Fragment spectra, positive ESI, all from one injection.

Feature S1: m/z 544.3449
{"mzs": [86.089,104.108,105.106,125.003,129.093,140.068,146.983,178.107,184.075,185.081,339.212,339.283,340.228,483.258,484.244,485.267,486.272,524.339], "intensities": [4,22,2,2,3,2,6,3,100,4,3,4,2,4,3,13,4,2], "annotation": ["","C5H14NO+","","","","","C2H5NaO4P+","","","C9H13O4+","","","","","","C23H43NaO7P+","",""]}
Interpretation: Ion formula probably C26H52NNaO7P+. Retention 6.9 min.

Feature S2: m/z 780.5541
{"mzs": [86.096,146.983,184.074,185.079,478.332,502.333,504.348,575.503,576.508,577.521,597.489,598.490,599.500,721.477,722.485,723.498,780.559], "intensities": [2,34,100,5,3,3,2,10,4,4,21,7,8,13,7,5,15], "annotation": ["","C2H5NaO4P+","","","","","","","","","","","","C39H71NaO8P+","","C39H73NaO8P+","precursor"]}
Interpretation: Ion formula probably C42H80NNaO8P+. Retention 7.0 min.

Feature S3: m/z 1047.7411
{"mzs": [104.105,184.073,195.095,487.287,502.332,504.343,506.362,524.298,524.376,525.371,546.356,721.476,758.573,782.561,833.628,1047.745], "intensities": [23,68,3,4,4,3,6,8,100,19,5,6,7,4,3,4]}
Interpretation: Ion formula probably C52H109N2O14P2+. Some main peaks are unassigned, so the spectrum may be mixed. Retention 7.3 min.

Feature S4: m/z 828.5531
{"mzs": [103.028,104.108,133.088,146.982,147.048,164.995,184.075,185.077,191.072,221.087,239.101,239.238,441.256,478.330,491.223,502.341,513.245,550.339,575.501,623.505,624.457,624.510,627.536,645.427,645.489,646.424,646.486,647.494,648.514,649.528,769.479,770.489,771.490,773.498,773.534,828.558], "intensities": [3,3,7,43,7,2,100,7,5,2,7,2,3,10,2,4,4,4,3,8,3,6,3,4,62,3,22,5,3,7,30,13,8,3,6,27], "annotation": ["","","","C2H5NaO4P+","","","","","C11H11O3+","","","","","","","","","","","","","","","","","","","","","","C43H71NaO8P+","","C43H73NaO8P+","","","precursor"]}
Interpretation: Ion formula probably C46H80NNaO8P+. Retention 7.3 min.

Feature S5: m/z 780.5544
{"mzs": [86.098,125.002,146.983,147.988,184.075,185.079,239.238,465.240,478.333,502.333,575.506,576.510,577.520,578.522,597.487,598.490,599.504,600.510,721.482,722.482,723.494,724.495,780.555], "intensities": [4,2,73,2,100,2,2,4,3,2,20,8,9,3,41,17,17,4,29,15,13,4,38], "annotation": ["C5H12N+","","C2H5NaO4P+","","","","","","","","","","","","","","","","C39H71NaO8P+","C38H70NNaO8P+","C39H73NaO8P+","","precursor"]}
Interpretation: Ion formula probably C42H80NNaO8P+. Retention 7.5 min.

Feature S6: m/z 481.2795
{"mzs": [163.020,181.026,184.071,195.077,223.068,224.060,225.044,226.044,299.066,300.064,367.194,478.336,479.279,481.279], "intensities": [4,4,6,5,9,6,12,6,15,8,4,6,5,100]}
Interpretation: Reads as siloxane background ion. A better scan would help confirm this. Retention 7.6 min.

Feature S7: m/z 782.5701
{"mzs": [146.983,184.074,185.078,575.507,576.511,577.520,578.528,597.488,598.490,599.501,600.507,721.481,722.486,723.495,724.501,780.555,782.570], "intensities": [32,100,5,6,3,6,2,13,5,11,4,11,4,9,4,12,12], "annotation": ["","","","C37H67O4+","","C37H69O4+","","","","","","","","C41H72O8P+","","","precursor"]}
Interpretation: Ion formula probably C44H81NO8P+. Retention 7.9 min.

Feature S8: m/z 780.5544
{"mzs": [86.097,146.983,147.987,164.993,184.075,185.078,239.239,263.238,441.240,465.240,467.257,575.506,576.511,577.520,578.526,597.487,598.492,599.503,600.506,721.480,722.484,723.495,724.500,780.554], "intensities": [4,100,2,3,67,2,3,2,2,4,2,21,9,19,6,45,19,33,9,34,14,26,7,36], "annotation": ["","C2H5NaO4P+","","","","","","","","","","","","","","","","","","C39H71NaO8P+","","C39H73NaO8P+","","precursor"]}
Interpretation: C42H80NNaO8P+; most likely C42H80NO8P as [M+Na]+. No structure assigned. Retention 7.9 min.

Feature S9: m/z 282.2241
{"mzs": [134.098,135.100,201.086,210.132,211.139,226.906,228.906,230.868,233.901,282.225], "intensities": [100,13,3,9,14,2,3,4,3,72], "annotation": ["C9H12N+","","","","","","","","","precursor"]}
Interpretation: C20H28N+; most likely C20H27N as [M+H]+. No structure assigned. Likely class: Benzene and substituted derivatives. A better scan would help confirm this. Retention 8.1 min.
Candidates for C20H27N [M+H]+, with the chance of each: N-phenyl-4-(2,4,4-trimethylpentan-2-yl)aniline, CC(C)(C)CC(C)(C)c1ccc(Nc2ccccc2)cc1 (0.29); DBDPA, CC(C)(C)c1ccc(Nc2ccc(C(C)(C)C)cc2)cc1 (0.03); something else (0.68)

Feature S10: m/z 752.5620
{"mzs": [109.101,129.058,133.100,135.115,146.982,147.053,147.085,159.123,171.116,184.075,185.078,186.079,189.090,203.180,294.325,295.330,307.293,361.231,361.274,362.279,364.264,387.296,388.293,392.295,549.484,550.491,568.505,569.500,571.477,611.539,612.544,692.502,694.490,695.470], "intensities": [2,3,6,2,10,3,2,3,2,100,5,3,2,4,3,2,3,4,20,5,2,8,3,10,2,2,4,4,3,4,2,5,3,5], "annotation": ["","","C10H13+","","","","","","","","","","","C15H23+","","","","","C23H37O3+","","","","","","","","","","","C41H71O3+","","C40H71NO6P+","",""]}
Interpretation: Ion formula probably C43H79NO7P+. Retention 8.9 min.

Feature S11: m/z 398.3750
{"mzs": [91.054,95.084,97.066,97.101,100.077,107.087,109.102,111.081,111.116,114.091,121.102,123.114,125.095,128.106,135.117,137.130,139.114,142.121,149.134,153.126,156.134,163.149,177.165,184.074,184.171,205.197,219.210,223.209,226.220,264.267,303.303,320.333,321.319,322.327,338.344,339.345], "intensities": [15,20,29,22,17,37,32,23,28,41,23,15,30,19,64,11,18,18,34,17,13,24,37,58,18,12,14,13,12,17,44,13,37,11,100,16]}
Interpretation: By mass alone: 163.149 C12H19+, 149.134 C11H17+, 139.114 C9H15O+, 121.102 C9H13+, 111.116 C8H15+, 109.102 C8H13+, 107.087 C8H11+, 97.101 C7H13+. Ranked ion formulas (unconfirmed): C23H48N3O2+, score 0.31. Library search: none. Retention 9.1 min.

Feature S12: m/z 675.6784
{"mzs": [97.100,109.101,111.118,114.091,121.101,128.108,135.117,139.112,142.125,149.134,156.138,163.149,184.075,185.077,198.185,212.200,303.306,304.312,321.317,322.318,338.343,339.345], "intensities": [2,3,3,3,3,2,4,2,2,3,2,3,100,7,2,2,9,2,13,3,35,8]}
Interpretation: Ranked ion formulas (unconfirmed): C44H87N2O2+, score 0.72. Assuming C44H87N2O2+: fragments: 338.343 C22H44NO+, 321.317 C22H41O+, 303.306 C22H39+. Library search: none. Retention 9.1 min.

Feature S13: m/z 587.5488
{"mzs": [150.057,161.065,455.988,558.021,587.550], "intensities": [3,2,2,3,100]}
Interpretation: Composition C36H72N2NaO2+; not identified further. This ion alone may not settle the call. Retention 9.3 min.

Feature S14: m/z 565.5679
{"mzs": [281.295,282.280,283.284,299.307,300.309,309.329,310.250,310.311,311.315,312.317,327.338,328.340,565.566], "intensities": [14,100,21,18,3,11,2,93,18,3,14,3,3], "annotation": ["C18H37N2+","C18H36NO+","","C18H39N2O+","","C20H41N2+","","C20H40NO+","","","C20H43N2O+","","precursor"]}
Interpretation: [M+H]+ of C36H72N2O2; probably N-[2-(hexadecanoylamino)ethyl]octadecanamide, CCCCCCCCCCCCCCCCCC(=O)NCCNC(=O)CCCCCCCCCCCCCCC or a near isomer. Likely class: Fatty Acyls. Retention 9.3 min.
Candidates for C36H72N2O2 [M+H]+, with the chance of each: N-[2-(hexadecanoylamino)ethyl]octadecanamide, CCCCCCCCCCCCCCCCCC(=O)NCCNC(=O)CCCCCCCCCCCCCCC (0.73); something else (0.27)

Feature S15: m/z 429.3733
{"mzs": [135.081,137.061,137.098,139.077,149.098,151.078,161.064,163.115,165.060,165.092,166.099,167.071,173.135,175.111,177.091,177.128,178.094,179.107,181.090,187.109,189.090,189.128,191.108,192.083,192.112,193.089,201.130,203.109,204.116,205.121,206.127,207.106,215.146,219.141,233.154,235.134], "intensities": [6,7,4,7,17,20,6,19,7,100,6,36,5,10,25,7,5,12,4,7,6,4,26,4,4,8,12,6,4,19,7,6,4,15,5,4], "annotation": ["C9H11O+","C8H9O2+","C9H13O+","C8H11O2+","C10H13O+","","","","","C10H13O2+","","","C13H17+","C12H15O+","C11H13O2+","C12H17O+","","C11H15O2+","","","C12H13O2+","","C12H15O2+","","","","","C13H15O2+","","","","","","C14H19O2+","C15H21O2+",""]}
Interpretation: Ion formula probably C29H49O2+. Retention 9.8 min.
Candidates, with the chance of each: Cc1c(C)c2c(c(C)c1O)C=CC(C)(CCCC(C)CCCC(C)CCCC(C)C)O2 as [M+H]+ (0.30); Tocopherylquinone, CC1=C(C)C(=O)C(CCC(C)(O)CCCC(C)CCCC(C)CCCC(C)C)=C(C)C1=O as [M+H-H2O]+ (0.07); something else (0.63)

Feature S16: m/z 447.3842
{"mzs": [107.068,112.126,123.120,135.078,136.083,137.098,139.081,149.095,153.092,163.076,163.112,164.081,165.092,166.094,176.115,177.093,179.105,180.109,181.082,187.117,191.103,205.122,247.171,257.190,429.369,430.370,445.277], "intensities": [4,4,3,11,7,5,8,8,4,5,6,4,100,7,3,12,3,4,5,4,8,15,4,4,21,7,6], "annotation": ["","","","","","C9H13O+","","","","C10H11O2+","C11H15O+","","C10H13O2+","","","C11H13O2+","","","","","","C13H17O2+","","","","",""]}
Interpretation: C29H51O3+; most likely C29H50O3 as [M+H]+. No structure assigned. A better scan would help confirm this. Retention 9.9 min.
Candidates for C29H50O3 [M+H]+, with the chance of each: Cc1c(C)c2c(c(C)c1O)CCC(C)(CCCC(C)CC(O)CC(C)CCCC(C)C)O2 (0.24); Cc1c(C)c2c(c(C)c1O)CCC(C)(CCCC(C)CCCC(C)CCC(O)C(C)C)O2 (0.05); 13-hydroxy-alpha-tocopherol, Cc1c(C)c2c(c(C)c1O)CCC(C)(CCCC(C)CCCC(C)CCCC(C)CO)O2 (0.05); Cc1c(C)c2c(c(C)c1O)CCC(C)(CCCC(C)CCCC(C)CCCC(C)(C)O)O2 (0.04); something else (0.62)

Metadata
Sample origin: Homo sapiens
MS platform: maXis
Sample metadata: material: plasma
Project: S aureus infection biomarkers
